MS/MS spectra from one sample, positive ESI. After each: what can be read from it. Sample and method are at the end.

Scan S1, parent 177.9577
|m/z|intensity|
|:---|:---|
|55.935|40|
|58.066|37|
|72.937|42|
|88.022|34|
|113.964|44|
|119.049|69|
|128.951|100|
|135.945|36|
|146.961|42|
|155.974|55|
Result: Reads as inorganic or metal-containing ion. Retention time: 2.3 min.

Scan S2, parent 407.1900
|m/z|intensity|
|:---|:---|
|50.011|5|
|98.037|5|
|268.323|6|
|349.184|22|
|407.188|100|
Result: Best ion formula, uncertain: C16H32NaO10+. This scan alone may not settle the call. Retention time: 2.5 min.
Peaks:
349.184 C14H30NaO8+ loss of C2H2O2
407.188 C16H32NaO10+ precursor

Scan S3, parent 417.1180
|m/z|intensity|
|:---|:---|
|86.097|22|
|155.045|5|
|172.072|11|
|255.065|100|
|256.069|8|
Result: Neutral losses: C6H10O5 to 255.065. Small ions: 172.072 C6H10N3O3+, 155.045 C6H7N2O3+, 86.097 C5H12N+. Candidate ion formulas, none certain: C14H21N6O7S+, score 0.30. Retention time: 2.7 min.

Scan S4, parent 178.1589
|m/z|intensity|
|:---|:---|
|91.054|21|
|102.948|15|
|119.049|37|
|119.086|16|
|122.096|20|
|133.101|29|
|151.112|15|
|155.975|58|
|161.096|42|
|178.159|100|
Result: Best ion formula, uncertain: C12H20N+. Much of the strong signal is not assigned to this ion. Retention time: 2.8 min.

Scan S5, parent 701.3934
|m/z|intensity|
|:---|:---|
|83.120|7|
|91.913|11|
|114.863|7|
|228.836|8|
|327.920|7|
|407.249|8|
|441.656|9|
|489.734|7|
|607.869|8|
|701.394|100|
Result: The ion is C30H62NaO16+. Another ion of the same compound would help confirm this. Retention time: 3.2 min.

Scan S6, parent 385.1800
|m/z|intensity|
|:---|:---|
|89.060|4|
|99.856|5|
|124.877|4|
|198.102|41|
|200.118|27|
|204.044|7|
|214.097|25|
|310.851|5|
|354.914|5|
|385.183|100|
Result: Small ions: 89.060 C4H9O2+. Retention time: 4.1 min.

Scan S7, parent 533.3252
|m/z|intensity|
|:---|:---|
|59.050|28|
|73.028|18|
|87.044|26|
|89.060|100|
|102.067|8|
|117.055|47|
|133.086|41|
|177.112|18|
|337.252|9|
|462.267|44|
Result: [M+NH4]+ of C26H45NO7S; probably Taurocholic acid, CC(CCC(=O)NCCS(=O)(=O)O)C1CCC2C3C(O)CC4CC(O)CCC4(C)C3CC(O)C12C or a near isomer. Likely class: Steroids and steroid derivatives. Retention time: 4.2 min.
Chance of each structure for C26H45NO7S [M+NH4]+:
CC(CCC(=O)NCCS(=O)(=O)O)C1CCC2C3(O)CCC4CC(O)CCC4(C)C3CC(O)C12C, p=0.20
Taurocholic acid, CC(CCC(=O)NCCS(=O)(=O)O)C1CCC2C3C(O)CC4CC(O)CCC4(C)C3CC(O)C12C, p=0.19
CC1CC(O)CC2CC(O)C3C(CC(O)C4(C)C(C(C)CCC(=O)NCCS(=O)(=O)O)CCC34)C12, p=0.09
CC(CCC(=O)NCCS(=O)(=O)O)C1CCC2C3CC(O)C4CC(O)CCC4(C)C3CC(O)C12C, p=0.08
taurohyocholic acid, CC(CCC(=O)NCCS(=O)(=O)O)C1CCC2C3C(O)C(O)C4CC(O)CCC4(C)C3CCC12C, p=0.06
other, p=0.38
Peaks:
59.050 C3H7O+
73.028 C3H5O2+
87.044 C4H7O2+
117.055 C5H9O3+
462.267 C26H40NO4S+ loss of H9NO3

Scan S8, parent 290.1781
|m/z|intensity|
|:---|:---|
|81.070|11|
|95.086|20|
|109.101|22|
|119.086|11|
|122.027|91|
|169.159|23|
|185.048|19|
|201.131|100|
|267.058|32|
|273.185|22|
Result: Likely formula C14H27NO3S ([M+H]+, ion C14H28NO3S+). Likely class: Carboxylic acids and derivatives. Retention time: 4.4 min.
Peaks:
81.070 C6H9+
95.086 C7H11+ loss of C7H17NO3S
109.101 C8H13+ loss of C6H15NO3S
119.086 C9H11+ loss of C5H17NO3S
122.027 C3H8NO2S+ loss of C11H20O
169.159 C11H21O+ loss of C3H7NO2S
201.131 C11H21OS+ loss of C3H7NO2

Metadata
Species: Mus musculus
MS platform: Q Exactive
Preparation in this study: Serum extracted with methanol-water (4:1), with sulfonamide internal standards; reverse-phase C18 LC, Q Exactive, positive electrospray.
This injection: extract: methanol-water (4:1); strain: C57BL/6N; material: serum; treatment: sleep deprivation; method: C18 reverse phase, positive mode, Q Exactive
Dataset: ONR Primary - plasma
